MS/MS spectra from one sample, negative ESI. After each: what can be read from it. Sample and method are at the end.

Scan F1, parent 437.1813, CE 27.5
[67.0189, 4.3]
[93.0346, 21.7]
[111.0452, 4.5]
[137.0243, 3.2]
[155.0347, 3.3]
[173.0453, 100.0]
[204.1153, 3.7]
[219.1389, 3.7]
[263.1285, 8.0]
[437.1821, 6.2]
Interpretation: Ion formula probably C22H29O9-.

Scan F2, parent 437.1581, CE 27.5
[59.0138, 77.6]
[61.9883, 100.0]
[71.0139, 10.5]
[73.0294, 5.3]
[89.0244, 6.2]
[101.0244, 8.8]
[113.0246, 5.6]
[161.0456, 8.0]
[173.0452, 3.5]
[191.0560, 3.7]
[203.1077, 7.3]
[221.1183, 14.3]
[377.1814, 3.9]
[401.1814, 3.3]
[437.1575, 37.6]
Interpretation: Ion formula probably C19H30ClO9-.

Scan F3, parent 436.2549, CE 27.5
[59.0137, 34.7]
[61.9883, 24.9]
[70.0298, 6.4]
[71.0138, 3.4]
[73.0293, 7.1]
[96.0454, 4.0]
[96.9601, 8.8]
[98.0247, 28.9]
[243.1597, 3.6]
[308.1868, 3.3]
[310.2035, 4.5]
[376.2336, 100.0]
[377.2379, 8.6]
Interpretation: Ion formula probably C20H38NO9-.

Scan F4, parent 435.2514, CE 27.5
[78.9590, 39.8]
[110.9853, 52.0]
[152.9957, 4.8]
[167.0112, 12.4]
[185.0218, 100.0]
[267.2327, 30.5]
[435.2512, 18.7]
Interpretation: Tentatively the lipid LPA 18:1 (C21H41O7P, [M-H]-).

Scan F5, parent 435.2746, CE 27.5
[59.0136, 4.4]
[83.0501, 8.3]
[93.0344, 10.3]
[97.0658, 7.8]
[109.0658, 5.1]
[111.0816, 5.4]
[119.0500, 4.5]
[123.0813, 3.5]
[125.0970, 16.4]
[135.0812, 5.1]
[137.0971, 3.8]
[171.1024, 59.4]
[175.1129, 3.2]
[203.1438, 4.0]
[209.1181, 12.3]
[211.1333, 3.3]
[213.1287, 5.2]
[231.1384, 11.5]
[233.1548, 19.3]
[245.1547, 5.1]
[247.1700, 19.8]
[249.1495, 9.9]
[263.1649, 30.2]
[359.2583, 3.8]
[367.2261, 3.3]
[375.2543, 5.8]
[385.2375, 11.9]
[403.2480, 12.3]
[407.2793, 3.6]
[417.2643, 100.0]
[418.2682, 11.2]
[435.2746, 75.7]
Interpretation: Losses from the precursor: H2O to 417.2643. Ion formula C25H39O6-; adduct and structure open.

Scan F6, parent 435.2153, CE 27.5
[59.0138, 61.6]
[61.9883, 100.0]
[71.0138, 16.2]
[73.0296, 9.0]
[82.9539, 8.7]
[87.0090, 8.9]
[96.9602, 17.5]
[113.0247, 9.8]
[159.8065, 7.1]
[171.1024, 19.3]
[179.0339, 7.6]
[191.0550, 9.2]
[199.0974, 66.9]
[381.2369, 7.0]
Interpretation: Small ions: 113.0247 C5H5O3-, 87.0090 C3H3O3-, 73.0296 C3H5O2-, 71.0138 C3H3O2-, 59.0138 C2H3O2-.

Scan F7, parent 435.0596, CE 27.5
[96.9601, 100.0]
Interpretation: Ion formula probably C16H19O12S-.

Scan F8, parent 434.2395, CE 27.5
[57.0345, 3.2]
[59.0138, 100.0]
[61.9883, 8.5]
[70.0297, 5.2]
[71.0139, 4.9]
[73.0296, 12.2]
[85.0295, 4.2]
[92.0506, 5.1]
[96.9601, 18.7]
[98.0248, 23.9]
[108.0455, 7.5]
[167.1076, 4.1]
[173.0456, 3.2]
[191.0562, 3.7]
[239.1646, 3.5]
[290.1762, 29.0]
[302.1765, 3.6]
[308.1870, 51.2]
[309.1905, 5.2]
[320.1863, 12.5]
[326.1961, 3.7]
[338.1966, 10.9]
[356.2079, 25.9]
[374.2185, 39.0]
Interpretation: Losses from the precursor: C2H4O2 to 374.2185. Ion formula probably C20H36NO9-.

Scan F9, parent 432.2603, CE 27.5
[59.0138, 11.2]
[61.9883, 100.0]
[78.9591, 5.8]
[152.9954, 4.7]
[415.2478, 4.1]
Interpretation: Small ions: 59.0138 C2H3O2-. Formula candidates: C21H38NO8-, score 0.82.

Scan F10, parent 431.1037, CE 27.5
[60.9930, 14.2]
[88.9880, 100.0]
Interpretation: Formula candidates: C14H23O15-, score 0.65; C18H25O8P2-, score 0.23.

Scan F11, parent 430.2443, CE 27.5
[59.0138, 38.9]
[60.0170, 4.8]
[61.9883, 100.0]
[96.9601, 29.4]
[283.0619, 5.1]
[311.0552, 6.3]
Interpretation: Small ions: 59.0138 C2H3O2-. Formula candidates: C21H36NO8-, score 0.68.

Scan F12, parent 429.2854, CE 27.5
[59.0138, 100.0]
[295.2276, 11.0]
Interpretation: Ion formula probably C23H41O7-.

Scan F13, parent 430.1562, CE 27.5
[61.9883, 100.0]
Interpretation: Formula candidates: C15H28NO13-, score 0.84.

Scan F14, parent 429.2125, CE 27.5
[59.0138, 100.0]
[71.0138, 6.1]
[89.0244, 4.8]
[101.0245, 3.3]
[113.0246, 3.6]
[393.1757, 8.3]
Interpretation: Likely formula C21H34O9 ([M-H]-, ion C21H33O9-).

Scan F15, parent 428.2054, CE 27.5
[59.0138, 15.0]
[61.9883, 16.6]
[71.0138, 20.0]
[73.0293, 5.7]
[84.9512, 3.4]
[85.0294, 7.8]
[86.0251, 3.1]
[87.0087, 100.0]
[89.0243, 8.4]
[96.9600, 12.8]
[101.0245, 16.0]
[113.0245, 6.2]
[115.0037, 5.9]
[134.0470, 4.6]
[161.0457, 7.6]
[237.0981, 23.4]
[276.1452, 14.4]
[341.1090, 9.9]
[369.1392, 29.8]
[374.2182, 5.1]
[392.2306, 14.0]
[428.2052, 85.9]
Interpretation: Small ions: 115.0037 C4H3O4-, 113.0245 C5H5O3-, 101.0245 C4H5O3-, 89.0243 C3H5O3-, 87.0087 C3H3O3-, 85.0294 C4H5O2-, 71.0138 C3H3O2-, 59.0138 C2H3O2-. Formula candidates: C17H35NO9P-, score 0.77.

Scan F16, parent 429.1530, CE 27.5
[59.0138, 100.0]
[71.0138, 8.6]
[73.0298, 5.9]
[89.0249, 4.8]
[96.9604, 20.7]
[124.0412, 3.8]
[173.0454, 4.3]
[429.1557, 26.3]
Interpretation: Small ions: 73.0298 C3H5O2-, 71.0138 C3H3O2-, 59.0138 C2H3O2-.

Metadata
Source given for the study: Broussonetia papyrifera
Instrument: Q Exactive
Data set: Reference metabolome of Broussonetia papyrifera, several tissues, redundant spectra removed
